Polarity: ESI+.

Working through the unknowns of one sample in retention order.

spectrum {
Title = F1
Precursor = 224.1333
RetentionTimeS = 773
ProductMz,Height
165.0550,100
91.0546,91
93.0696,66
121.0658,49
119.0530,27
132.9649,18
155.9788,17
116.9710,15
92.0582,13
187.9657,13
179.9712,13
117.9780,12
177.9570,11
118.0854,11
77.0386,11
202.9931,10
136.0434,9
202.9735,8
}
Small ions: 118.0854 C5H12NO2+.

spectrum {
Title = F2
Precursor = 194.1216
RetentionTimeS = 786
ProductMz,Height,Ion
135.0452,100,C8H7O2+ (C3H9N lost)
107.0481,49,C7H7O+ (C4H9NO lost)
133.0648,43,C9H9O+ (C2H7NO lost)
194.1202,28,
107.0589,16,
176.0701,14,
103.0598,10,
105.0697,8,C8H9+ (C3H7NO2 lost)
129.9810,6,
150.9977,6,
108.0484,6,
108.0611,5,
113.0554,5,
89.0387,5,C7H5+ (C4H11NO2 lost)
90.0643,5,
107.0862,5,C8H11+ (C3H5NO2 lost)
107.0720,5,
122.0361,5,
}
Composition C11H16NO2+; not identified further. This scan alone may not settle the call.

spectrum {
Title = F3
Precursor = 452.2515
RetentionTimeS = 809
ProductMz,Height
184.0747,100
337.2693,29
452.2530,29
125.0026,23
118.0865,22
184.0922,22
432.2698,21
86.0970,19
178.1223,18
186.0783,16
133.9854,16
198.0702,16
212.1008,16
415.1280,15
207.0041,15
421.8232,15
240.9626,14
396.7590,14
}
Small ions: 118.0865 C5H12NO2+, 86.0970 C5H12N+.

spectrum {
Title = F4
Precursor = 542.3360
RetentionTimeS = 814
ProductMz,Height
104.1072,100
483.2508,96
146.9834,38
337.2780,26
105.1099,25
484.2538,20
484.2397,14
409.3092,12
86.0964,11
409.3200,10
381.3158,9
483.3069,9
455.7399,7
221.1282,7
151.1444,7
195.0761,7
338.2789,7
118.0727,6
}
Small ions: 104.1072 C5H14NO+, 86.0964 C5H12N+.

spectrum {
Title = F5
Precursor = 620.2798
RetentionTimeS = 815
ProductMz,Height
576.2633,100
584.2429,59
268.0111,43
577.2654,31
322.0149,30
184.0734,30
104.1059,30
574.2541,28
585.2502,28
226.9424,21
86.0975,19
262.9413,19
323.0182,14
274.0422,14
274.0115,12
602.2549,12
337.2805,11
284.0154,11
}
Small ions: 104.1059 C5H14NO+, 86.0975 C5H12N+.

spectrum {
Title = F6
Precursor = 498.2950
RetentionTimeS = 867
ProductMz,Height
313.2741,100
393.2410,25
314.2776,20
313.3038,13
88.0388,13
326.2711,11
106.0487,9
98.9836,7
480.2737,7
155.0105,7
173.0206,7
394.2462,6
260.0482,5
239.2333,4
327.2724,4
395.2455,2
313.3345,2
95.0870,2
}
Small ions: 106.0487 C3H8NO3+, 88.0388 C3H6NO2+.

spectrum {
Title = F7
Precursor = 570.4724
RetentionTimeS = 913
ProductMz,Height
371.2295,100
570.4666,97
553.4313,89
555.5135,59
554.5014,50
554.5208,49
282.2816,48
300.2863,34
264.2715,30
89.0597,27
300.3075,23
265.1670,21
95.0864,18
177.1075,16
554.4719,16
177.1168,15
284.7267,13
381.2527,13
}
Small ions: 95.0864 C7H11+, 89.0597 C4H9O2+.

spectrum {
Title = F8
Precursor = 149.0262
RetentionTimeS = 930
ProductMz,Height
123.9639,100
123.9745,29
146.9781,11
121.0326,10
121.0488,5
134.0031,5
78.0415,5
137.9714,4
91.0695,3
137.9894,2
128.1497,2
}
Likely inorganic or metal-containing ion.

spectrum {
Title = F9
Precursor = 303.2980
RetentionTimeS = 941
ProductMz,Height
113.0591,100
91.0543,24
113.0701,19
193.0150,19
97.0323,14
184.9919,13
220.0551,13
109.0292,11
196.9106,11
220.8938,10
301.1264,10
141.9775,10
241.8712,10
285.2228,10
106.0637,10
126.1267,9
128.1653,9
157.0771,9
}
Unassigned.

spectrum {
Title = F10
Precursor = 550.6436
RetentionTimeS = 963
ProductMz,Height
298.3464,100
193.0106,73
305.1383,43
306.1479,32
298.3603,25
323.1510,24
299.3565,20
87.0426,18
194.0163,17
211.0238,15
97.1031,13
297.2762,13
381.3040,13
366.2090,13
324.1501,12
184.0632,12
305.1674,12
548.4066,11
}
Small ions: 97.1031 C7H13+, 87.0426 C4H7O2+.

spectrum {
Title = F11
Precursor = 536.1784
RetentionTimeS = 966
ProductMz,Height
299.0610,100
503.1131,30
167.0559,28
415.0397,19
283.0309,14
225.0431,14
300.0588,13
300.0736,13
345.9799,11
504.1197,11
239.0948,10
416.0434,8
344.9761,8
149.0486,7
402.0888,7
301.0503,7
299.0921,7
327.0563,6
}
Likely siloxane background ion.

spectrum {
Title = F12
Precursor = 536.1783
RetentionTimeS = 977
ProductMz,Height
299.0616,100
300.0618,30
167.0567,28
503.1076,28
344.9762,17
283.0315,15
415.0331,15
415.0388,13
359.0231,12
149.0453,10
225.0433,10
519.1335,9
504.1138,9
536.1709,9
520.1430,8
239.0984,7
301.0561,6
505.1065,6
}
Likely siloxane background ion.

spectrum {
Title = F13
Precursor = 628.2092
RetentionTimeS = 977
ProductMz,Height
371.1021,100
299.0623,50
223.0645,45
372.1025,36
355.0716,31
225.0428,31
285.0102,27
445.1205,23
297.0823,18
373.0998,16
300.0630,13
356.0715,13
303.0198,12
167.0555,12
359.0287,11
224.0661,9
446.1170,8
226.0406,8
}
Likely siloxane background ion.

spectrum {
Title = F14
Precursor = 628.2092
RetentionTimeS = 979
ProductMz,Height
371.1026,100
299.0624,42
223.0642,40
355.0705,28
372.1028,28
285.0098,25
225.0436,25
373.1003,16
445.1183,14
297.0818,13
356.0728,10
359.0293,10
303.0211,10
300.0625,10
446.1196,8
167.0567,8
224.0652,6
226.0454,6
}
Likely siloxane background ion.

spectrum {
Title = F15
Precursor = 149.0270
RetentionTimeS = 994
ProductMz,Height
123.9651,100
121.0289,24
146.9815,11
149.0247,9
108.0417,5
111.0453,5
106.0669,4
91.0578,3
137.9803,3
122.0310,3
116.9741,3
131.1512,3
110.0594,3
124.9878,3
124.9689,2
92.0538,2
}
Likely inorganic or metal-containing ion.

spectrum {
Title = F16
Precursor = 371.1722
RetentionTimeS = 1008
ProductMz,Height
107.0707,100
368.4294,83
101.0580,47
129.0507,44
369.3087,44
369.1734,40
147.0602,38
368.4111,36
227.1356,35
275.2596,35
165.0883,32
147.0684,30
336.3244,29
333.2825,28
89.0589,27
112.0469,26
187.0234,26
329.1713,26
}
Small ions: 89.0589 C4H9O2+.

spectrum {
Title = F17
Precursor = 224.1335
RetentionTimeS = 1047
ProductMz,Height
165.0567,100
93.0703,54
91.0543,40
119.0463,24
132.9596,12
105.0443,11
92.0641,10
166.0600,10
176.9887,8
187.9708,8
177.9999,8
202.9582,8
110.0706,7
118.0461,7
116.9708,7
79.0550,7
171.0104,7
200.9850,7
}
Neutral losses: C3H9N to 165.0567.

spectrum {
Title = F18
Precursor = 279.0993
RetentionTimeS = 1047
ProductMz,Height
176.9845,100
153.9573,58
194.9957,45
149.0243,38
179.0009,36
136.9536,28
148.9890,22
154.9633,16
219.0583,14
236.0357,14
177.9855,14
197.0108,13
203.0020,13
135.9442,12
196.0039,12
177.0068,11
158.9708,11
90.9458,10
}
Likely metal adduct ion.

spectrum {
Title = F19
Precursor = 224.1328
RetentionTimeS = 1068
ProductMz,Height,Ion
165.0545,100,C9H9O3+ (C3H9N lost)
93.0703,100,C7H9+ (C5H9NO3 lost)
91.0545,44,C7H7+ (C5H11NO3 lost)
121.0676,32,
166.0571,17,
77.0361,14,
222.1218,10,
119.0511,10,C8H7O+ (C4H11NO2 lost)
121.0858,10,C5H13O3+ (C7H5N lost)
78.0442,9,
156.9985,9,
167.0024,9,
203.8839,9,
120.0537,8,
126.8533,8,
84.9638,8,
125.0014,8,
121.1212,7,
}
Tentative composition C12H18NO3+. This scan alone may not settle the call.

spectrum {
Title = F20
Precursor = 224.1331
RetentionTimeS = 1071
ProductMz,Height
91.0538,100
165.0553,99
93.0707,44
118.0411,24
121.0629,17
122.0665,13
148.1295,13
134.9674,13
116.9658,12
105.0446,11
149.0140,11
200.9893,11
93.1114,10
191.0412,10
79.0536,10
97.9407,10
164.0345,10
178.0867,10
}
Not annotated.

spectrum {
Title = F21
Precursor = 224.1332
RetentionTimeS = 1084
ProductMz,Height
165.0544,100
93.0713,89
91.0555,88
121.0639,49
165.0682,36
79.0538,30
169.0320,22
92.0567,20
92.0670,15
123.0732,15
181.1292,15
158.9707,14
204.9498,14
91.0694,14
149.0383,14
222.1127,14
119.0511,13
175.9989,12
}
Unknown.

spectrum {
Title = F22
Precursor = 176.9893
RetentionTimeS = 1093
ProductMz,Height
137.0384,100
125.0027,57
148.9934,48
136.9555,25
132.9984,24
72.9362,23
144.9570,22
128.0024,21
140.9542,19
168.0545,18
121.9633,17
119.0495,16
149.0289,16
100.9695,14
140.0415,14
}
Neutral losses: CO to 148.9934, CO2 to 132.9984.

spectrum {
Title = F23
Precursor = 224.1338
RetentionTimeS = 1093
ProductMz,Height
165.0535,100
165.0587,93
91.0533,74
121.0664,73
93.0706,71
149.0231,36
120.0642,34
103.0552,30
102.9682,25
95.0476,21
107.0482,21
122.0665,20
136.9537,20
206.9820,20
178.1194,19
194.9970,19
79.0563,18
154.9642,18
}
Neutral losses: C3H9N to 165.0587.

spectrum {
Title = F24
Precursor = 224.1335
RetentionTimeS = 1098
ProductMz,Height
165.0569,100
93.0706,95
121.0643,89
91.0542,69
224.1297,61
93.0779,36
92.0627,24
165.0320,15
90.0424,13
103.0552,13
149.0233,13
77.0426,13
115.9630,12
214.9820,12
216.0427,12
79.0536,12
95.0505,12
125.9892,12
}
Neutral losses: C3H9N to 165.0569. Tentative formulas, best first: C9H22NO3S+, score 0.56. Top candidate: [M+H]+ of C9H21NO3S. Under C9H22NO3S+: assigned ions: 165.0569 C6H13O3S+, 121.0643 C8H9O+, 103.0552 C8H7+, 95.0505 C6H7O+, 93.0706 C7H9+, 91.0542 C7H7+, 79.0536 C6H7+, 77.0426 C3H9S+.

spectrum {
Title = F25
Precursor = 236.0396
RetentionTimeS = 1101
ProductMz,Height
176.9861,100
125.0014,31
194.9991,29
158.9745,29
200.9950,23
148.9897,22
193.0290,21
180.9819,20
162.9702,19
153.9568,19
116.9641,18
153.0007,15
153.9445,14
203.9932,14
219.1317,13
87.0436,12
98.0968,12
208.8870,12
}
No annotation.
